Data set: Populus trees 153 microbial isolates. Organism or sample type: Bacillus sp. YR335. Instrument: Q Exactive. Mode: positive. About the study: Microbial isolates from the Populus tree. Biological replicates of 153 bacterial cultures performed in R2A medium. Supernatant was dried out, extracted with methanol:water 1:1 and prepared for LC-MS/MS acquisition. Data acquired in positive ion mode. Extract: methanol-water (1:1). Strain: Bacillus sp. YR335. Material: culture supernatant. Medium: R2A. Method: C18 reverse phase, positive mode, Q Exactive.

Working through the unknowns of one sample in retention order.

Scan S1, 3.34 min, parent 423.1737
main peaks (above 25% of base peak):
324.1054 [C13H19NNaO7+ loss of C5H9NO],423.1734 [C18H28N2NaO8+ (precursor)]
other peaks (below 25%):
110.0713,116.0707 [C5H10NO2+],120.0808,129.1022,132.1018 [C6H14NO2+],195.1130 [C10H15N2O2+],209.1286 [C11H17N2O2+],212.0916 [C10H14NO4+],213.1237 [C10H17N2O3+],216.1021 [C13H14NO2+],237.1208 [C10H18N2NaO3+],252.0847 [C10H15NNaO5+],262.1076 [C14H16NO4+],310.0895 [C12H17NNaO7+],311.1595 [C15H23N2O5+],325.1086,351.1531 [C15H24N2NaO6+ loss of C3H4O2],357.1806,395.2766
Interpretation: C18H28N2NaO8+; most likely C18H28N2O8 as [M+Na]+. No structure assigned. Another ion of the same compound would help confirm this.

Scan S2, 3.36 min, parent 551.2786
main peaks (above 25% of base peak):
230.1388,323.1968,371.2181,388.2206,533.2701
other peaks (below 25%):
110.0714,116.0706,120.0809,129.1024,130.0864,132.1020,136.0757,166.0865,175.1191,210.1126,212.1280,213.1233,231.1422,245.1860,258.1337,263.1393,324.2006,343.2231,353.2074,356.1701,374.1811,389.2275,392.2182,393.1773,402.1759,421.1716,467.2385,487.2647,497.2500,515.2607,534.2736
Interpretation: Fragments with one fitting formula: 136.0757 C8H10NO+, 132.1020 C6H14NO2+, 130.0864 C6H12NO2+, 116.0706 C5H10NO2+, 110.0714 C5H8N3+.

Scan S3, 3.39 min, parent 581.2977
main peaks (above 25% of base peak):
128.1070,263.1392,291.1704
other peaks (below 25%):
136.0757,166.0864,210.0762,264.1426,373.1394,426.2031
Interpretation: Fragments with one fitting formula: 128.1070 C7H14NO+. Candidate ion formulas, none certain: C31H41N4O7+, score 0.10.

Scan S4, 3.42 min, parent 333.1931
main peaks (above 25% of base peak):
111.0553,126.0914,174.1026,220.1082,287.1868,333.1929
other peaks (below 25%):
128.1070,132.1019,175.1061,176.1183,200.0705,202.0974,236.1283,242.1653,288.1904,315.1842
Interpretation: Mass differences fit CH2O2 to 287.1868. Candidate ion formulas, none certain: C17H25N4O3+, score 0.83. If right, neutral C17H24N4O3, [M+H]+. Assuming C17H25N4O3+: fragment formulas: 287.1868 C16H23N4O+, 242.1653 C15H20N3+, 236.1283 C13H18NO3+, 220.1082 C11H14N3O2+, 202.0974 C11H12N3O+, 200.0705 C12H10NO2+, 176.1183 C10H14N3+, 174.1026 C10H12N3+, 132.1019 C6H14NO2+, 128.1070 C7H14NO+, 126.0914 C7H12NO+, 111.0553 C5H7N2O+.

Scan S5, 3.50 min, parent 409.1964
main peaks (above 25% of base peak):
136.0757 [C8H10NO+],250.1075 [C13H16NO4+],366.2502
other peaks (below 25%):
115.0389 [C5H7O3+],120.0808,132.1020 [C6H14NO2+],164.1435 [C11H18N+],166.0866 [C9H12NO2+],187.0601 [C8H11O5+],200.1282 [C10H18NO3+],228.1232 [C11H18NO4+],232.0970 [C13H14NO3+],234.1602,260.0920 [C14H14NO4+],268.0817 [C12H14NO6+],273.1237 [C15H17N2O3+],278.1024 [C14H16NO5+],349.2238
Interpretation: C20H29N2O7+; most likely C20H28N2O7 as [M+H]+. No structure assigned. This scan alone may not settle the call.

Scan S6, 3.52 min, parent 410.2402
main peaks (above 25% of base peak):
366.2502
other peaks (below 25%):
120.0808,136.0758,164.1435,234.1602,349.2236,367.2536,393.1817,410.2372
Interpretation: Mass differences fit CO2 to 366.2502. Fragments with one fitting formula: 164.1435 C11H18N+, 136.0758 C8H10NO+.

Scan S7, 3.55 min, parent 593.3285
main peaks (above 25% of base peak):
252.0980 [C11H14N3O4+],365.1823 [C17H25N4O5+]
other peaks (below 25%):
110.0713 [C5H8N3+],224.1032 [C10H14N3O3+],229.1548 [C11H21N2O3+],234.0875 [C11H12N3O3+],253.1019,342.2388 [C17H32N3O4+],347.1717 [C17H23N4O4+]
Interpretation: Best ion formula, uncertain: C28H45N6O8+. This scan alone may not settle the call.
Possible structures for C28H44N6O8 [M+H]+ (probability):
CC(C)CC(NC(=O)CNC(=O)C(CO)NC(=O)C(CC(C)C)NC(=O)CNC(=O)C(N)Cc1ccccc1)C(=O)O (0.18)
something else (0.82)

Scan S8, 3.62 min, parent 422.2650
main peaks (above 25% of base peak):
184.0969 [C9H14NO3+],212.0918 [C10H14NO4+],359.1603,422.2651 [C22H36N3O5+ (precursor)]
other peaks (below 25%):
120.0808,166.0864 [C9H12NO2+],187.0601 [C8H11O5+],213.0952,230.1023 [C10H16NO5+],263.1755 [C15H23N2O2+],360.1637
Interpretation: Best ion formula, uncertain: C22H36N3O5+. Another ion of the same compound would help confirm this.

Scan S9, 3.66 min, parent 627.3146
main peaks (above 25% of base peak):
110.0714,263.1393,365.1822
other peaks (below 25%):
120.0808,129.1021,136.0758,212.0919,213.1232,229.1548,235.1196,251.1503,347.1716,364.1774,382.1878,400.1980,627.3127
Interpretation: Fragments with one fitting formula: 136.0758 C8H10NO+, 110.0714 C5H8N3+.

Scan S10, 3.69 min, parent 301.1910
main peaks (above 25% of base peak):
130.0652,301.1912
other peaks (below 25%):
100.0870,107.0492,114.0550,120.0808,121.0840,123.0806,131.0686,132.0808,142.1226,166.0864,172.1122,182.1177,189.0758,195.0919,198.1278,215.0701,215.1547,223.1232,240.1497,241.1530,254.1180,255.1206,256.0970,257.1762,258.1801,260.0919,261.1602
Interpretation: C18H25N2O2+; most likely C18H24N2O2 as [M+H]+. No structure assigned.

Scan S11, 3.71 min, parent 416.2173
main peaks (above 25% of base peak):
158.0966 [C11H12N+],212.0918 [C10H14NO4+],224.1436 [C16H18N+],269.1650 [C17H21N2O+],399.1920 [C22H27N2O5+ loss of NH3],416.2182 [C22H30N3O5+ (precursor)]
other peaks (below 25%):
132.1019 [C6H14NO2+],168.1020 [C9H14NO2+],182.1178 [C10H16NO2+],184.0970 [C9H14NO3+],187.0603 [C8H11O5+],189.1236 [C8H17N2O3+],200.1282 [C10H18NO3+],214.1075 [C10H16NO4+],225.1470,228.1232 [C11H18NO4+],240.1231 [C12H18NO4+],252.1232 [C13H18NO4+],256.1182 [C12H18NO5+],258.1338 [C12H20NO5+],270.1490 [C17H20NO2+],270.1682,284.1130,285.1443 [C13H21N2O5+],286.1288,287.1755 [C17H23N2O2+],288.1794,298.1284,325.1759 [C16H25N2O5+ loss of C6H5N],326.1796,353.1868 [C21H25N2O3+ loss of CH5NO2],369.2019,370.2096,398.1716,398.2075 [C22H28N3O4+ loss of H2O],400.1950
Interpretation: Best ion formula, uncertain: C22H30N3O5+.

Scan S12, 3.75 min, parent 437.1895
main peaks (above 25% of base peak):
324.1056 [C13H19NNaO7+],437.1898 [C19H30N2NaO8+ (precursor)]
other peaks (below 25%):
120.0809,166.0862 [C9H12NO2+],174.0550 [C10H8NO2+],190.0863 [C11H12NO2+],198.0913 [C13H12NO+],216.1023 [C13H14NO2+],232.0970 [C13H14NO3+],251.1368 [C11H20N2NaO3+],260.0920,324.1317,325.1095,327.1708,345.1811 [C19H25N2O4+ loss of H5NaO4],349.1750 [C18H25N2O5+ loss of CH5NaO3],355.1660,365.1687 [C16H26N2NaO6+ loss of C3H4O2],373.1761,374.1796
Interpretation: C19H30N2NaO8+; most likely C19H30N2O8 as [M+Na]+. No structure assigned. Another ion of the same compound would help confirm this.

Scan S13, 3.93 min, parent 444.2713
main peaks (above 25% of base peak):
168.1021 [C9H14NO2+],214.1075 [C10H16NO4+],228.1233 [C11H18NO4+],327.1917 [C16H27N2O5+]
other peaks (below 25%):
114.0550 [C5H8NO2+],116.0706 [C5H10NO2+],182.1177 [C10H16NO2+],186.1126 [C9H16NO3+],200.1281 [C10H18NO3+],214.1436 [C11H20NO3+],215.1110,217.1545 [C10H21N2O3+],229.1264,231.1705 [C11H23N2O3+],313.1759 [C15H25N2O5+],337.1764,353.2071 [C18H29N2O5+ loss of C3H9NO2],383.1814
Interpretation: C21H38N3O7+; most likely C21H37N3O7 as [M+H]+. No structure assigned.

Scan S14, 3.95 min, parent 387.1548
main peaks (above 25% of base peak):
210.0761 [C10H12NO4+],323.1602,341.1497 [C19H21N2O4+ loss of CH2O2],387.1552 [C20H23N2O6+ (precursor)]
other peaks (below 25%):
120.0808,166.0864 [C9H12NO2+],168.0843,200.1069 [C13H14NO+],211.0796,241.1181 [C11H17N2O4+],246.0762 [C13H12NO4+],274.0710 [C14H12NO5+],324.1635,325.1760,326.1794,342.1534,343.1651 [C19H23N2O4+ loss of CO2],368.1254,369.1650,370.1689
Interpretation: Best ion formula, uncertain: C20H23N2O6+.

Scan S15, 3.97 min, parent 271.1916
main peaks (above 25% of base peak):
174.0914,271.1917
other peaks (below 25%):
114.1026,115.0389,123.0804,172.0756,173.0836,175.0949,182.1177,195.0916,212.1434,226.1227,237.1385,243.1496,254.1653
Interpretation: Mass differences fit NH3 to 254.1653. Fragments with one fitting formula: 114.1026 C5H12N3+.
